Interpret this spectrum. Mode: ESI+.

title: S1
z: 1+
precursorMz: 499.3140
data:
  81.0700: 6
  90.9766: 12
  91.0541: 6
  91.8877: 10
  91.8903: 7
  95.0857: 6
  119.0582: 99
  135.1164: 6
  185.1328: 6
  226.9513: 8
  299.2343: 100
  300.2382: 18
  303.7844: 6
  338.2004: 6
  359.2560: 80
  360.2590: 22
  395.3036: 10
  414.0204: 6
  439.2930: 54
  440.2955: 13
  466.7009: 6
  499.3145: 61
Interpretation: Ion formula probably C27H44N2NaO5+. Another ion of the same compound would help confirm this. (p = 0.78). Retention time: 269 s.
Annotated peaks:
499.3145 = C27H44N2NaO5+ precursor
439.2930 = C25H40N2NaO3+ loss of C2H4O2
395.3036 = C24H40N2NaO+
359.2560 = C21H36NaO3+
185.1328 = C14H17+
135.1164 = C10H15+
119.0582 = C5H8N2Na+
95.0857 = C7H11+
91.0541 = C7H7+
81.0700 = C6H9+

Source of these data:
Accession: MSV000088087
